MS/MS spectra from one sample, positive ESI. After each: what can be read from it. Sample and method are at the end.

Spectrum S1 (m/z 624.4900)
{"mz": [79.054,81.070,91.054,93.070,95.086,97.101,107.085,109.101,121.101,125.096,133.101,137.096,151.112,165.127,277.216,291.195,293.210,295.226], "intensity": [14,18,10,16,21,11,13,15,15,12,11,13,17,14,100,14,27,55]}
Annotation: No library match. Formula: undetermined. Fragments with one fitting formula: 133.101 C10H13+, 121.101 C9H13+, 109.101 C8H13+, 107.085 C8H11+, 97.101 C7H13+, 95.086 C7H11+, 93.070 C7H9+, 91.054 C7H7+, 81.070 C6H9+, 79.054 C6H7+. Observed at 5.7 min.

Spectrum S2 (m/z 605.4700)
{"mz": [95.097,102.865,209.115,249.147,266.826,349.235,468.859,534.305,605.476], "intensity": [2,2,14,8,2,49,2,3,100], "label": ["","","C10H18NaO3+","C13H22NaO3+","","C19H34NaO4+","","","C35H66NaO6+ precursor"]}
Annotation: Tentative composition C35H66NaO6+. Observed at 6.6 min.

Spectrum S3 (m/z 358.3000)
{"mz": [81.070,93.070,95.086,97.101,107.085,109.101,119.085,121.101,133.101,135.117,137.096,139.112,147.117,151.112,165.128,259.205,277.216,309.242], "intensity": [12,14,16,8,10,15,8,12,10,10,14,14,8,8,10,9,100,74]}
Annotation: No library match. Formula: undetermined. Fragments with one fitting formula: 147.117 C11H15+, 135.117 C10H15+, 133.101 C10H13+, 121.101 C9H13+, 119.085 C9H11+, 109.101 C8H13+, 107.085 C8H11+, 97.101 C7H13+, 95.086 C7H11+, 93.070 C7H9+, 81.070 C6H9+. Observed at 5.6 min.

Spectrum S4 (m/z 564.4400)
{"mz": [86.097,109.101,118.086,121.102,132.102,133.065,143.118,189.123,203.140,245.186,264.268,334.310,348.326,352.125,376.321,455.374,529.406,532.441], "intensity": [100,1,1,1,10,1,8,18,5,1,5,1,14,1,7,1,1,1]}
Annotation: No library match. Formula: undetermined. Fragments with one fitting formula: 143.118 C7H15N2O+, 86.097 C5H12N+. Possible markers: 86.097 (leucine or isoleucine immonium). Observed at 5.6 min.

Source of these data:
Organism: Zea mays, Bacillus subtilis
MS platform: Q-Exactive
Preparation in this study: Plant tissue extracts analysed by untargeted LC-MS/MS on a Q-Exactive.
Time: time point T1
Material: seed
Dataset: Corn Time Laps II
